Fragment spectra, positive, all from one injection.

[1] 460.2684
55.054 2
57.034 3
69.033 9 C4H5O+
73.029 1
83.049 3
85.028 3
91.054 5 C7H7+
99.044 2
107.085 22 C8H11+
111.045 2
119.085 100 C9H11+
129.055 4
133.065 2
135.080 26 C9H11O+
147.066 2
234.760 1
409.408 1
Interpretation: Best ion formula, uncertain: C26H38NO6+. This scan alone may not settle the call. (p = 0.70). Observed at 0.9 min. Energy setting: 50.

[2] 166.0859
79.054 14 C6H7+ (loss of C3H5NO2)
94.065 12 C6H8N+ (loss of C3H4O2)
95.073 16
120.081 22 C8H10N+ (loss of CH2O2)
123.068 29 C7H9NO+•
151.063 23 C8H9NO2+•
166.086 100 C9H12NO2+ precursor
Interpretation: C9H12NO2+; most likely C9H11NO2 as [M+H]+. No structure assigned. (p = 0.76). Observed at 0.9 min. Energy setting: 50.

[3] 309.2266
59.049 100 C3H7O+
127.867 6
166.217 8
200.205 7
303.048 8
Interpretation: [M+H]+ of C15H32O6; a weak lead is PPG (5), CC(O)COC(C)COC(C)COC(C)COC(C)CO or something close to it. (p = 0.67). Observed at 0.9 min. Energy setting: 50.
Structure candidates for C15H32O6 [M+H]+, most likely first: PPG (5), CC(O)COC(C)COC(C)COC(C)COC(C)CO 42%; something else 58%

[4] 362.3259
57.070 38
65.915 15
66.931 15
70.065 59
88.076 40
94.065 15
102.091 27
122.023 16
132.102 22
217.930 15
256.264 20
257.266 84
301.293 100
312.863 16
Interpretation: Composition C20H44NO4+; not identified further. Observed at 0.9 min. Energy setting: 50.

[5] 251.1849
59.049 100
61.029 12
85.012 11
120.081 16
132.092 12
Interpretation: Small ions: 120.081 C8H10N+, 59.049 C3H7O+. Commonly read as 120.081 (phenylalanine immonium), though other structures fit. Tentative formulas, best first: C12H27O5+ 0.36. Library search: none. Observed at 0.9 min. Energy setting: 50.

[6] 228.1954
55.054 53 C4H7+
57.071 19 C4H9+
62.060 49 C2H8NO+
67.054 31 C5H7+
69.070 100 C5H9+
81.070 31 C6H9+
83.086 42 C6H11+
95.085 34 C7H11+
109.102 34 C8H13+
Interpretation: C13H26NO2+; most likely C13H25NO2 as [M+H]+. No structure assigned. (p = 0.73) The spectrum may be mixed. Observed at 0.9 min. Energy setting: 50.

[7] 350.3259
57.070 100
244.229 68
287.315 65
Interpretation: Best ion formula, uncertain: C19H44NO4+. This scan alone may not settle the call. Observed at 0.9 min. Energy setting: 50.

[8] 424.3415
60.081 14 C3H10N+
85.028 100 C4H5O2+
218.089 6
424.346 16 C25H46NO4+ precursor
Interpretation: Best ion formula, uncertain: C25H46NO4+. Likely class: Fatty Acyls. (p = 0.89). Observed at 1.0 min. Energy setting: 50.

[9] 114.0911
41.039 1 C3H5+ (loss of C3H7NO)
42.034 1 C2H4N+ (loss of C4H8O)
43.054 1 C3H7+ (loss of C3H5NO)
44.013 3 CH2NO+ (loss of C5H10)
44.049 14 C2H6N+ (loss of C4H6O)
49.055 1
55.054 1 C4H7+ (loss of C2H5NO)
68.049 2 C4H6N+ (loss of C2H6O)
69.070 6 C5H9+ (loss of CH3NO)
79.054 6 C6H7+ (loss of H2O + NH3)
86.071 1
94.913 1
96.080 4 C6H10N+ (loss of H2O)
97.065 2 C6H9O+ (loss of NH3)
100.891 1
114.091 100 C6H12NO+ precursor
Interpretation: Likely Caprolactam, OC1=NCCCCC1 (C6H11NO, [M+H]+). Likely class: Lactams. (p = 0.80). Observed at 1.0 min. Energy setting: 50.
Structure candidates for C6H11NO [M+H]+, most likely first: Caprolactam, OC1=NCCCCC1 80%; Cyclohexanone oxime, ON=C1CCCCC1 9%; something else 11%

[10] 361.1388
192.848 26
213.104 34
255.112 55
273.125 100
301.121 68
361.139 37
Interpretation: Best ion formula, uncertain: C18H21N2O6+. This scan alone may not settle the call. Observed at 1.0 min. Energy setting: 50.

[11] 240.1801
85.052 30
89.060 100 C4H9O2+
141.060 35
156.817 31
157.922 29
195.123 43 C8H19O5+ (loss of C2H7N)
Interpretation: Composition C10H26NO5+; not identified further. Likely class: Organooxygen compounds. This scan alone may not settle the call. (p = 0.96). Observed at 1.0 min. Energy setting: 50.

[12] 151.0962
42.034 23
44.005 5
45.033 100 C2H5O+
84.956 5
89.060 18 C4H9O2+ (loss of C2H6O2)
95.068 9
Interpretation: Tentatively Triethylene glycol, OCCOCCOCCO (C6H14O4, [M+H]+). Likely class: Organooxygen compounds. (p = 0.54). Observed at 1.0 min. Energy setting: 50.
Structure candidates for C6H14O4 [M+H]+, most likely first: Triethylene glycol, OCCOCCOCCO 54%; something else 46%

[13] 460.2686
107.086 21 C8H11+
119.085 100 C9H11+
135.080 27 C9H11O+
458.121 8
Interpretation: Best ion formula, uncertain: C26H38NO6+. This scan alone may not settle the call. (p = 0.70). Observed at 1.0 min. Energy setting: 50.

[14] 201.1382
57.923 8
88.940 9
130.065 15 C9H8N+ (loss of C4H9N)
186.115 100 C12H14N2+•
201.139 17 C13H17N2+ precursor
Interpretation: Composition C13H17N2+; not identified further. (p = 0.99). Observed at 1.0 min. Energy setting: 50.
Structure candidates for C13H18N2O [M+H-H2O]+, most likely first: 5-MeO-DMT, COc1ccc2[nH]cc(CCN(C)C)c2c1 30%; something else 70%

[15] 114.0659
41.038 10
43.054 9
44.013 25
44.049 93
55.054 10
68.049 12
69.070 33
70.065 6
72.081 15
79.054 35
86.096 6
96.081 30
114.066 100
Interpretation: C4H8N3O+; most likely C4H7N3O as [M+H]+. No structure assigned. The spectrum may be mixed. Observed at 1.0 min. Energy setting: 50.

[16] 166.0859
120.081 31 C8H10N+ (loss of CH2O2)
123.068 20 C7H9NO+•
151.062 25
166.086 100 C9H12NO2+ precursor
Interpretation: C9H12NO2+; most likely C9H11NO2 as [M+H]+. No structure assigned. (p = 0.77). Observed at 1.0 min. Energy setting: 50.
Structure candidates for C9H11NO2 [M+H]+, most likely first: 4-methyl-4,5-dihydro-2H-isoindole-1,3-diol, CC1CC=Cc2c(O)[nH]c(O)c21 6%; Phenylalanine, NC(Cc1ccccc1)C(=O)O 4%; 4-ethenyl-5-(methylamino)benzene-1,2-diol, C=Cc1cc(O)c(O)cc1NC 3%; something else 87%

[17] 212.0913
58.065 35 C3H8N+
107.879 18
124.076 100 C7H10NO+ (loss of C3H4O3)
151.063 23 C8H9NO2+•
152.071 91 C8H10NO2+ (loss of C2H4O2)
166.086 44 C9H12NO2+ (loss of CH2O2)
178.858 18
184.097 20 C9H14NO3+ (loss of CO)
194.081 26 C10H12NO3+ (loss of H2O)
212.091 64 C10H14NO4+ precursor
Interpretation: C10H14NO4+; most likely C10H13NO4 as [M+H]+. No structure assigned. (p = 0.74) The spectrum may be mixed. Observed at 1.0 min. Energy setting: 50.

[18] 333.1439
58.065 53 C3H8N+
59.069 9
91.054 100 C7H7+
92.058 41
110.885 7
240.268 7
241.273 24
Interpretation: Best ion formula, uncertain: C17H21N2O5+. This scan alone may not settle the call. (p = 0.89) The spectrum may be mixed. Observed at 1.0 min. Energy setting: 50.

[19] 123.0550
54.085 3
61.906 3
63.926 3
76.094 5
80.050 25 C5H6N+ (loss of HNCO)
111.123 3
123.055 100 C6H7N2O+ precursor
Interpretation: Tentatively Nicotinamide, NC(=O)c1cccnc1 (C6H6N2O, [M+H]+). (p = 0.53). Observed at 1.0 min. Energy setting: 50.
Structure candidates for C6H6N2O [M+H]+, most likely first: Nicotinamide, NC(=O)c1cccnc1 53%; Isonicotinamide, NC(=O)c1ccncc1 7%; 4H-pyrrolo[1,2-e][1,2,5]oxadiazine, C1=NOc2cccn2C1 6%; something else 34%

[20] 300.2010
89.060 100 C4H9O2+
90.962 6
115.057 14
133.086 36 C6H13O3+
283.176 9
Interpretation: [M+NH4]+ of C12H26O7; a weak lead is Hexaethylene glycol, OCCOCCOCCOCCOCCOCCO or something close to it. (p = 0.52). Observed at 1.0 min. Energy setting: 50.
Structure candidates for C12H26O7 [M+NH4]+, most likely first: Hexaethylene glycol, OCCOCCOCCOCCOCCOCCO 43%; something else 57%

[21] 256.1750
89.060 100 C4H9O2+
101.859 9
103.948 9
133.086 39 C6H13O3+
239.149 14 C10H23O6+ (loss of NH3)
Interpretation: Tentatively pentaethylene glycol, OCCOCCOCCOCCOCCO (C10H22O6, [M+NH4]+). (p = 0.60). Observed at 1.0 min. Energy setting: 50.
Structure candidates for C10H22O6 [M+NH4]+, most likely first: pentaethylene glycol, OCCOCCOCCOCCOCCO 60%; something else 40%

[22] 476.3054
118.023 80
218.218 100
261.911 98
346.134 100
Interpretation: Composition C20H46NO11+; not identified further. This scan alone may not settle the call. Much of the strong signal is not assigned to this ion. Observed at 1.0 min. Energy setting: 50.

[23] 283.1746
89.060 100 C4H9O2+ (piece *CCOCCO)
89.952 9
93.887 10
133.086 21 C6H13O3+ (piece *CCOCCOCCO)
Interpretation: Likely Hexaethylene glycol, OCCOCCOCCOCCOCCOCCO (C12H26O7, [M+H]+). Likely class: Organooxygen compounds. (p = 0.72). Observed at 1.1 min. Energy setting: 50.
Structure candidates for C12H26O7 [M+H]+, most likely first: Hexaethylene glycol, OCCOCCOCCOCCOCCOCCO 72%; something else 28%

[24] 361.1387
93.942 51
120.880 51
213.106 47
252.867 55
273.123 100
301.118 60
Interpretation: Best ion formula, uncertain: C18H21N2O6+. This scan alone may not settle the call. Much of the strong signal is not assigned to this ion. Observed at 1.1 min. Energy setting: 50.

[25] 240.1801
89.060 100 C4H9O2+
90.063 23
133.086 31
195.123 34 C8H19O5+ (loss of C2H7N)
201.921 14
214.903 11
216.055 14
Interpretation: Best ion formula, uncertain: C10H26NO5+. This scan alone may not settle the call. (p = 0.77). Observed at 1.1 min. Energy setting: 50.

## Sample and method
MS platform: Thermo Orbitrap Exploris 240
This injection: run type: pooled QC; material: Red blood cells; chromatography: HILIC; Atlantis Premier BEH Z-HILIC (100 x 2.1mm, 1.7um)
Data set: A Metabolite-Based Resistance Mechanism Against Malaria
